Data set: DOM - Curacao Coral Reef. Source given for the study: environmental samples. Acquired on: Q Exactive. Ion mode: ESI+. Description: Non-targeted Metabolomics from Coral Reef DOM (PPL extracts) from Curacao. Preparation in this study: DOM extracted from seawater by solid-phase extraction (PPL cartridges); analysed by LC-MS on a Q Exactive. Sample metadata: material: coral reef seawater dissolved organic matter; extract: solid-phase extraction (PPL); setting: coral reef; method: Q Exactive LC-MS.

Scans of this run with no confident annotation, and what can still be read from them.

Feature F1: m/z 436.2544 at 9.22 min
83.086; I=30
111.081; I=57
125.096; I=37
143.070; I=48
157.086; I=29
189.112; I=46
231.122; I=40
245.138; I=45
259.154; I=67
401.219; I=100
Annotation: The ion is C20H38NO9+. Likely class: Glycerolipids.
Fragment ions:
  83.086 C6H11+
  111.081 C7H11O+
  125.096 C8H13O+
  143.070 C7H11O3+
  157.086 C8H13O3+
  189.112 C9H17O4+
  231.122 C11H19O5+
  245.138 C12H21O5+ loss of C8H17NO4
  259.154 C13H23O5+ loss of C7H15NO4

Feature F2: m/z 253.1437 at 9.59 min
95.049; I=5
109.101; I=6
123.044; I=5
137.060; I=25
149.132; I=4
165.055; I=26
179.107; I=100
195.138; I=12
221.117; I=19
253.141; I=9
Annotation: Ion C14H21O4+, likely [M+H]+ of C14H20O4; structure open.
Fragment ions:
  95.049 C6H7O+ loss of C8H14O3
  109.101 C8H13+ loss of C6H8O4
  123.044 C7H7O2+ loss of C7H14O2
  137.060 C8H9O2+ loss of C6H12O2
  165.055 C9H9O3+ loss of C5H12O
  179.107 C11H15O2+ loss of C3H6O2
  195.138 C12H19O2+ loss of C2H2O2
  221.117 C13H17O3+ loss of CH4O
  253.141 precursor

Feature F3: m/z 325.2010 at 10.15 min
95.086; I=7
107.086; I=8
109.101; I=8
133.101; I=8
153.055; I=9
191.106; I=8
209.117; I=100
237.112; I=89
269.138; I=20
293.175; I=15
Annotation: Ion C18H29O5+, likely [M+H]+ of C18H28O5; structure open.
Fragment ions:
  95.086 C7H11+
  107.086 C8H11+
  109.101 C8H13+
  133.101 C10H13+ loss of C8H16O5
  153.055 C8H9O3+ loss of C10H20O2
  191.106 C12H15O2+ loss of C6H14O3
  209.117 C12H17O3+ loss of C6H12O2
  237.112 C13H17O4+ loss of C5H12O
  269.138 C14H21O5+ loss of C4H8
  293.175 C17H25O4+ loss of CH4O

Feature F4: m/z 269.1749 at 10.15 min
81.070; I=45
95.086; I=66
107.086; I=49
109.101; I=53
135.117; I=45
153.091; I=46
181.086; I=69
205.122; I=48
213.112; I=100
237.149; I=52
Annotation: Ion C15H25O4+, likely [M+H]+ of C15H24O4; structure open.
Candidates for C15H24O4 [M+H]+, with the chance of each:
  dimethyl 2-[(2E)-3,7-dimethylocta-2,6-dienyl]propanedioate, COC(=O)C(CC=C(C)CCC=C(C)C)C(=O)OC, p=19%
  dimethyl 2,2-bis(3-methylbut-2-enyl)propanedioate, COC(=O)C(CC=C(C)C)(CC=C(C)C)C(=O)OC, p=4%
  none of these, p=77%
Fragment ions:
  81.070 C6H9+ loss of C9H16O4
  95.086 C7H11+ loss of C8H14O4
  107.086 C8H11+ loss of C7H14O4
  109.101 C8H13+ loss of C7H12O4
  135.117 C10H15+ loss of C5H10O4
  153.091 C9H13O2+ loss of C6H12O2
  181.086 C10H13O3+ loss of C5H12O
  205.122 C13H17O2+ loss of C2H8O2
  213.112 C11H17O4+ loss of C4H8
  237.149 C14H21O3+ loss of CH4O

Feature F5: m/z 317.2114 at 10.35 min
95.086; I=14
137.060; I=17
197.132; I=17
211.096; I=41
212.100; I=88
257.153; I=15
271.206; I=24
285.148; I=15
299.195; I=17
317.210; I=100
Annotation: The ion is C20H29O3+.
Fragment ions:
  95.086 C7H11+
  137.060 C8H9O2+ loss of C12H20O
  197.132 C15H17+ loss of C5H12O3
  257.153 C17H21O2+ loss of C3H8O
  271.206 C19H27O+ loss of CH2O2
  317.210 precursor

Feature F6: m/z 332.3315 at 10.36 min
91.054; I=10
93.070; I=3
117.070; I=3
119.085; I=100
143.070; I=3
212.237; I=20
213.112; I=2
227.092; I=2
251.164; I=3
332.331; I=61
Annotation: Tentatively dodecyl-[(4-ethylphenyl)methyl]-dimethylazanium, CCCCCCCCCCCC[N+](C)(C)Cc1ccc(CC)cc1 or a related isomer (C23H42N, [M]+).
Candidates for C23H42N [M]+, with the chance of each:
  dodecyl-[(4-ethylphenyl)methyl]-dimethylazanium, CCCCCCCCCCCC[N+](C)(C)Cc1ccc(CC)cc1, p=70%
  none of these, p=30%
Fragment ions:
  91.054 C7H7+
  119.085 C9H11+
  212.237 C14H30N+ loss of C9H12
  332.331 precursor

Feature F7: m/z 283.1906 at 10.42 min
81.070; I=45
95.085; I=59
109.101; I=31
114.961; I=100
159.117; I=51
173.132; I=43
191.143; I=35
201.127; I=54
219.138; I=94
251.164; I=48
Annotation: Ion C16H27O4+, likely [M+H]+ of C16H26O4; structure open.
Fragment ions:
  81.070 C6H9+
  95.085 C7H11+ loss of C9H16O4
  109.101 C8H13+ loss of C8H14O4
  173.132 C13H17+ loss of C3H10O4
  191.143 C13H19O+ loss of C3H8O3
  201.127 C14H17O+ loss of C2H10O3
  219.138 C14H19O2+ loss of C2H8O2
  251.164 C15H23O3+ loss of CH4O

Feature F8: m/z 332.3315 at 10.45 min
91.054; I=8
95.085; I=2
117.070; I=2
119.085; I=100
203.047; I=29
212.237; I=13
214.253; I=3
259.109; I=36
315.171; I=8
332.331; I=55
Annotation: Tentatively dodecyl-[(4-ethylphenyl)methyl]-dimethylazanium, CCCCCCCCCCCC[N+](C)(C)Cc1ccc(CC)cc1 or a related isomer (C23H42N, [M]+). Likely class: Benzene and substituted derivatives.
Candidates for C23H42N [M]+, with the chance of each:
  dodecyl-[(4-ethylphenyl)methyl]-dimethylazanium, CCCCCCCCCCCC[N+](C)(C)Cc1ccc(CC)cc1, p=67%
  none of these, p=33%
Fragment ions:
  91.054 C7H7+
  119.085 C9H11+
  212.237 C14H30N+ loss of C9H12
  332.331 precursor

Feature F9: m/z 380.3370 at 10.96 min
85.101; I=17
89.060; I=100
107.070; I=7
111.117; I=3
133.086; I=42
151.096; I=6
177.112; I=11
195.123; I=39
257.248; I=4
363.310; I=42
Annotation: [M+NH4]+ of C20H42O5; probably 3,6,9,12-Tetraoxatetracosan-1-ol, CCCCCCCCCCCCOCCOCCOCCOCCO or a near isomer.
Candidates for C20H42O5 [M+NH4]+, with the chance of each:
  3,6,9,12-Tetraoxatetracosan-1-ol, CCCCCCCCCCCCOCCOCCOCCOCCO, p=83%
  2-[2-[2-[2-(3-methylundecoxy)ethoxy]ethoxy]ethoxy]ethanol, CCCCCCCCC(C)CCOCCOCCOCCOCCO, p=6%
  none of these, p=11%
Fragment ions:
  85.101 C6H13+
  107.070 C4H11O3+
  151.096 C6H15O4+
  195.123 C8H19O5+ loss of C12H27N
  363.310 C20H43O5+ loss of NH3

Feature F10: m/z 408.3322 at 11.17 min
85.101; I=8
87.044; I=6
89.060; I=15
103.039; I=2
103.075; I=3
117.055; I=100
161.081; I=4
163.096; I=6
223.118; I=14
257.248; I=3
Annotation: [M+NH4]+ of C21H42O6; probably methyl 2-[2-[2-(2-dodecoxyethoxy)ethoxy]ethoxy]acetate, CCCCCCCCCCCCOCCOCCOCCOCC(=O)OC or a near isomer. Likely class: Carboxylic acids and derivatives.
Candidates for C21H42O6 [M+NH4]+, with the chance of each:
  methyl 2-[2-[2-(2-dodecoxyethoxy)ethoxy]ethoxy]acetate, CCCCCCCCCCCCOCCOCCOCCOCC(=O)OC, p=73%
  none of these, p=27%
Fragment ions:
  85.101 C6H13+
  87.044 C4H7O2+
  117.055 C5H9O3+
  163.096 C7H15O4+
  223.118 C9H19O6+ loss of C12H27N

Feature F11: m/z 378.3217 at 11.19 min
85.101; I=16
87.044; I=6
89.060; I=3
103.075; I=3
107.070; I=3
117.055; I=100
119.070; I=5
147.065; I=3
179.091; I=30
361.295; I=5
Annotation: Tentatively methyl 2-[2-(2-tridecoxyethoxy)ethoxy]acetate, CCCCCCCCCCCCCOCCOCCOCC(=O)OC or a related isomer (C20H40O5, [M+NH4]+).
Candidates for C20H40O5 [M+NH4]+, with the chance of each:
  methyl 2-[2-(2-tridecoxyethoxy)ethoxy]acetate, CCCCCCCCCCCCCOCCOCCOCC(=O)OC, p=54%
  none of these, p=46%
Fragment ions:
  85.101 C6H13+
  87.044 C4H7O2+
  117.055 C5H9O3+
  119.070 C5H11O3+
  179.091 C7H15O5+ loss of C13H29N
  361.295 C20H41O5+ loss of NH3

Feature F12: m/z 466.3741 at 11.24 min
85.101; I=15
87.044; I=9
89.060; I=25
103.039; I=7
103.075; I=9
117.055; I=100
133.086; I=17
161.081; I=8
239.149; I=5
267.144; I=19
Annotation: Tentatively CCCCCCCCCCCCCOCCOCCOCCOCCOCC(=O)OC or a related isomer (C24H48O7, [M+NH4]+).
Candidates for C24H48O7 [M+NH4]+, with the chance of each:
  CCCCCCCCCCCCCOCCOCCOCCOCCOCC(=O)OC, p=29%
  none of these, p=71%
Fragment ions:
  85.101 C6H13+
  87.044 C4H7O2+
  103.039 C4H7O3+
  103.075 C5H11O2+
  117.055 C5H9O3+
  161.081 C7H13O4+
  239.149 C10H23O6+
  267.144 C11H23O7+ loss of C13H29N

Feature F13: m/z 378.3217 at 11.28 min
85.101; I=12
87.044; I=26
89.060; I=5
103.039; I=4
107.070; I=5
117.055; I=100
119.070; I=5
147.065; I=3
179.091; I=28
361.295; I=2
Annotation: Tentatively methyl 2-[2-(2-tridecoxyethoxy)ethoxy]acetate, CCCCCCCCCCCCCOCCOCCOCC(=O)OC or a related isomer (C20H40O5, [M+NH4]+).
Candidates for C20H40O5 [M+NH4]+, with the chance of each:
  methyl 2-[2-(2-tridecoxyethoxy)ethoxy]acetate, CCCCCCCCCCCCCOCCOCCOCC(=O)OC, p=54%
  none of these, p=46%
Fragment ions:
  85.101 C6H13+
  87.044 C4H7O2+
  103.039 C4H7O3+
  107.070 C4H11O3+
  117.055 C5H9O3+
  119.070 C5H11O3+
  179.091 C7H15O5+ loss of C13H29N

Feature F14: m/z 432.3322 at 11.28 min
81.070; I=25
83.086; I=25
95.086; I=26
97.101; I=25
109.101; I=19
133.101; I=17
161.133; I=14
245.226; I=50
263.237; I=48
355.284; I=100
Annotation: Tentatively methyl 9,10-diacetyloxyoctadecanoate, CCCCCCCCC(OC(C)=O)C(CCCCCCCC(=O)OC)OC(C)=O or a related isomer (C23H42O6, [M+NH4]+).
Candidates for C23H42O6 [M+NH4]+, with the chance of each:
  methyl 9,10-diacetyloxyoctadecanoate, CCCCCCCCC(OC(C)=O)C(CCCCCCCC(=O)OC)OC(C)=O, p=37%
  methyl 9,13-diacetyloxyoctadecanoate, CCCCCC(CCCC(CCCCCCCC(=O)OC)OC(C)=O)OC(C)=O, p=4%
  none of these, p=59%
Fragment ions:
  81.070 C6H9+
  83.086 C6H11+
  95.086 C7H11+
  97.101 C7H13+
  109.101 C8H13+
  133.101 C10H13+
  161.133 C12H17+
  355.284 C21H39O4+ loss of C2H7NO2

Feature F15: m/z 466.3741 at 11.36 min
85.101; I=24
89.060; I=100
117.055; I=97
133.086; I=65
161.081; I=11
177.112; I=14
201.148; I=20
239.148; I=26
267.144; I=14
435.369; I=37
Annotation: Ion C24H52NO7+, likely [M+NH4]+ of C24H48O7; structure open. Likely class: Carboxylic acids and derivatives.
Candidates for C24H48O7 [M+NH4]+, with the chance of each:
  CCCCCCCCCCCCCOCCOCCOCCOCCOCC(=O)OC, p=13%
  none of these, p=87%
Fragment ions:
  85.101 C6H13+
  117.055 C5H9O3+
  161.081 C7H13O4+
  201.148 C11H21O3+
  239.148 C10H23O6+
  267.144 C11H23O7+ loss of C13H29N

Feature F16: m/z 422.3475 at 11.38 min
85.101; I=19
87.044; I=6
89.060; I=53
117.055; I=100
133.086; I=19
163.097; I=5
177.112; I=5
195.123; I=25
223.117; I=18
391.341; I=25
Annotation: Tentatively methyl 2-[2-[2-(2-tridecoxyethoxy)ethoxy]ethoxy]acetate, CCCCCCCCCCCCCOCCOCCOCCOCC(=O)OC or a related isomer (C22H44O6, [M+NH4]+).
Candidates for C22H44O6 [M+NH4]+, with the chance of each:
  methyl 2-[2-[2-(2-tridecoxyethoxy)ethoxy]ethoxy]acetate, CCCCCCCCCCCCCOCCOCCOCCOCC(=O)OC, p=59%
  none of these, p=41%
Fragment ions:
  85.101 C6H13+
  87.044 C4H7O2+
  117.055 C5H9O3+
  163.097 C7H15O4+
  195.123 C8H19O5+
  223.117 C9H19O6+ loss of C13H29N

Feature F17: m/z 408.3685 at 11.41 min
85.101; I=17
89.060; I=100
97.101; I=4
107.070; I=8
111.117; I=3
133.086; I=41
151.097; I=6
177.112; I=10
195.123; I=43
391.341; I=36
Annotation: Tentatively 2-[2-[2-(2-tetradecoxyethoxy)ethoxy]ethoxy]ethanol, CCCCCCCCCCCCCCOCCOCCOCCOCCO or a related isomer (C22H46O5, [M+NH4]+). Likely class: Organooxygen compounds.
Candidates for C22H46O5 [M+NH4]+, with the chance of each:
  2-[2-[2-(2-tetradecoxyethoxy)ethoxy]ethoxy]ethanol, CCCCCCCCCCCCCCOCCOCCOCCOCCO, p=69%
  none of these, p=31%
Fragment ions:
  85.101 C6H13+
  107.070 C4H11O3+
  151.097 C6H15O4+
  195.123 C8H19O5+
  391.341 C22H47O5+ loss of NH3

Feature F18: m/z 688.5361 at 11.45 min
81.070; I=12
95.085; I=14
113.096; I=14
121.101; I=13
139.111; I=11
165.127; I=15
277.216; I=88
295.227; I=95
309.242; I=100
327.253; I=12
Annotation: Ranked ion formulas (unconfirmed): C38H74NO9+ (100% of fragment height). Top candidate: [M+H]+ of C38H73NO9. If C38H74NO9+: main product ions: 327.253 C19H35O4+, 309.242 C19H33O3+, 295.227 C18H31O3+, 277.216 C18H29O2+, 165.127 C11H17O+, 139.111 C9H15O+, 121.101 C9H13+, 113.096 C7H13O+, 95.085 C7H11+, 81.070 C6H9+.

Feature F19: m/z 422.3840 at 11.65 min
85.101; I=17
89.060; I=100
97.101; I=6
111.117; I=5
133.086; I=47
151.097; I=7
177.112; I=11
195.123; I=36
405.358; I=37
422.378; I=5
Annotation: Tentatively 2-[2-[2-(2-pentadecoxyethoxy)ethoxy]ethoxy]ethanol, CCCCCCCCCCCCCCCOCCOCCOCCOCCO or a related isomer (C23H48O5, [M+NH4]+). Likely class: Organooxygen compounds.
Candidates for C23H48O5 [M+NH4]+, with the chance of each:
  2-[2-[2-(2-pentadecoxyethoxy)ethoxy]ethoxy]ethanol, CCCCCCCCCCCCCCCOCCOCCOCCOCCO, p=52%
  none of these, p=48%
Fragment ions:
  85.101 C6H13+
  97.101 C7H13+
  111.117 C8H15+
  151.097 C6H15O4+
  195.123 C8H19O5+
  405.358 C23H49O5+ loss of NH3

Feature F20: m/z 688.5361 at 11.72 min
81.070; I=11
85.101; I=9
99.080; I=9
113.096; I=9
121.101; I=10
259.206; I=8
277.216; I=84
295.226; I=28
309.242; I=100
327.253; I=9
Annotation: Ion C38H74NO9+, likely [M+NH4]+ of C38H70O9; structure open. A better scan would help confirm this.
Candidates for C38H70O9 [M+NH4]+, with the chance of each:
  CCCCCCCCOCCOCCOCCOCCOCCOCCOCCOCCOc1ccc(CCCCCCCC)cc1, p=6%
  CC(C)(C)CC(C)(C)c1ccc(OCCOCCOCCOCCOCCOCCOCCOCCO)c(C(C)(C)CC(C)(C)C)c1 (in silico), p=4%
  none of these, p=90%
Fragment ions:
  81.070 C6H9+
  85.101 C6H13+
  99.080 C6H11O+
  113.096 C7H13O+
  121.101 C9H13+
  259.206 C18H27O+
  277.216 C18H29O2+
  295.226 C18H31O3+
  309.242 C19H33O3+
  327.253 C19H35O4+

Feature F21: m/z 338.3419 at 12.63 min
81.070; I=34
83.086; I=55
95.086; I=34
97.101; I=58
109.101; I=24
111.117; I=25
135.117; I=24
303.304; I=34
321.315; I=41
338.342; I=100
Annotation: Ion C22H44NO+, likely [M+H]+ of C22H43NO; structure open. Likely class: Fatty Acyls.
Fragment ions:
  81.070 C6H9+
  83.086 C6H11+
  95.086 C7H11+
  97.101 C7H13+
  109.101 C8H13+
  111.117 C8H15+
  135.117 C10H15+
  303.304 C22H39+ loss of H2O + NH3
  321.315 C22H41O+ loss of NH3
  338.342 precursor

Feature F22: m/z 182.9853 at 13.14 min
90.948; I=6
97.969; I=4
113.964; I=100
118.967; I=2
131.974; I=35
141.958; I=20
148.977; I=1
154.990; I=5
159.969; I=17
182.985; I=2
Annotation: Reads as inorganic or metal-containing ion.

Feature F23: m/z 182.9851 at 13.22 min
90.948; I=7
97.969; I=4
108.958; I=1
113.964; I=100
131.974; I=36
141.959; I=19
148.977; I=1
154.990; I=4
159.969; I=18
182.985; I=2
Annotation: Reads as inorganic or metal-containing ion.

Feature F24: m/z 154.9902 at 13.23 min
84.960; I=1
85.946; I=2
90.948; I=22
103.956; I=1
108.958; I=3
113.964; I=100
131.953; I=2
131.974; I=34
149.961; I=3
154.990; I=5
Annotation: Reads as inorganic or metal-containing ion.

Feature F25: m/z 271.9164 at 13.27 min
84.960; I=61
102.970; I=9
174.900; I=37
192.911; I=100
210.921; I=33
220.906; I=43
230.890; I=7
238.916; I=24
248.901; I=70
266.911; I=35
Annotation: Reads as inorganic or metal-containing ion.

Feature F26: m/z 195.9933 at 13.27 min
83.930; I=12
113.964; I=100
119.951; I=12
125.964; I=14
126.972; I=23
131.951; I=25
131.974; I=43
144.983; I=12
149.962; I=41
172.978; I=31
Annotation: Reads as inorganic or metal-containing ion.

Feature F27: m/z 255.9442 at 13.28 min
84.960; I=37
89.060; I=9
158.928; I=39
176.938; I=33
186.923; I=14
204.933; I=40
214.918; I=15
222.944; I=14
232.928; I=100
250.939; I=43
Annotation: Reads as inorganic or metal-containing ion.

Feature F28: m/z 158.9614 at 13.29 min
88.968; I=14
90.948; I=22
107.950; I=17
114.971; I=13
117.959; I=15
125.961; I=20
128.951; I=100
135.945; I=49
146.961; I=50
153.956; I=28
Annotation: Reads as inorganic or metal-containing ion.

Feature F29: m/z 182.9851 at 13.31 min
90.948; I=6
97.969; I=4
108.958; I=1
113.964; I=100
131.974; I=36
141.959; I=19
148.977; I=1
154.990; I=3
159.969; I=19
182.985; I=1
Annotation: Reads as inorganic or metal-containing ion.

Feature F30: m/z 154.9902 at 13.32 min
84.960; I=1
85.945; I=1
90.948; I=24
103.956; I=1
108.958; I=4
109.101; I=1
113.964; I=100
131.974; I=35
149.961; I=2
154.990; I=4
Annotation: Reads as inorganic or metal-containing ion.
